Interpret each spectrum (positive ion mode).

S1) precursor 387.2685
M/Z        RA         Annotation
96.0445    22         C5H6NO+
104.0499   19         C7H6N+
121.0766   16         C7H9N2+
123.0675   23
132.0436   39         C8H6NO+
149.0707   84         C8H9N2O+
150.0548   75         C8H8NO2+
151.0624   39         C8H9NO2+•
160.0384   32         C9H6NO2+
163.0495   20         C8H7N2O2+
172.0383   16         C10H6NO2+
177.0656   389        C9H9N2O2+
178.0499   135        C9H8NO3+
178.0723   107        C9H10N2O2+•
179.0572   107        C9H9NO3+•
180.0615   24
186.0550   14
189.0656   211        C10H9N2O2+ loss of C13H26O
190.0702   21
191.0822   15
203.0811   185        C11H11N2O2+ loss of C12H24O
204.0863   27
215.1172   54         C13H15N2O+ loss of C10H20O2
217.0968   71         C12H13N2O2+ loss of C11H22O
369.2531   207        C23H33N2O2+ loss of H2O
370.2574   33
385.2492   13
387.2635   1000       precursor
Interpretation: C23H35N2O3+; most likely C23H34N2O3 as [M+H]+. No structure assigned. RT 371 s.

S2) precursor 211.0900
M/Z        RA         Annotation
70.0653    24
86.0946    15
98.0602    25
113.0376   14         C9H5+ loss of C4H6N2O
115.0543   323        C9H7+ loss of C4H4N2O
116.0578   24
138.1273   10
139.0540   32         C11H7+ loss of C2H4N2O
140.0494   147        C10H6N+ loss of C3H5NO
141.0542   39
142.0639   42         C10H8N+ loss of C3H3NO
154.0735   11
166.0568   16
167.0603   67         C11H7N2+ loss of C2H4O
168.0674   97         C11H8N2+•
169.0752   293        C11H9N2+ loss of C2H2O
170.0791   30
183.1484   18
185.0703   30         C11H9N2O+ loss of C2H2
191.0626   13
192.0682   36         C13H8N2+•
193.0751   180        C13H9N2+ loss of H2O
194.0794   23
211.0864   1000       precursor
Interpretation: [M+H]+ of C13H10N2O; a weak lead is 1-acetyl beta carboline, CC(=O)c1nccc2c1[nH]c1ccccc12 or something close to it. RT 371 s.
Candidates for C13H10N2O [M+H]+, with the chance of each: 1-acetyl beta carboline, CC(=O)c1nccc2c1[nH]c1ccccc12: 0.48; 1-(1H-perimidin-2-yl)ethanone, CC(=O)C1=Nc2cccc3cccc(c23)N1: 0.06; 1-(9H-pyrido[3,4-b]indol-4-yl)ethanone, CC(=O)c1cncc2[nH]c3ccccc3c12: 0.03; none of these: 0.43

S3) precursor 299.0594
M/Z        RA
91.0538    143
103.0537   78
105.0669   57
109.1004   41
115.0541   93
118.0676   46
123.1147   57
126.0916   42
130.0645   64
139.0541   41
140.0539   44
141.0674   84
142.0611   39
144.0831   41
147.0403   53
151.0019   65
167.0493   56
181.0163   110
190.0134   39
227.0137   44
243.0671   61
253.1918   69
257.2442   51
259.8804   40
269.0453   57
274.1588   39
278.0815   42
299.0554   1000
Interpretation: C12H10F3N4S+; most likely C12H9F3N4S as [M+H]+. No structure assigned. RT 375 s.

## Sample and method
Acquired on: Xevo G2 Q-Tof
Study design: Saprobic Stachybotrys fungi isolated from semi-arid regions of Brazil were cultured with different additives, likely to induce spirolactam/spirolactone metabolites. Each treatment has a matching blank (medium) sample.
Run type: medium control
Title: Stachybotrys at
Keywords: spirolactans
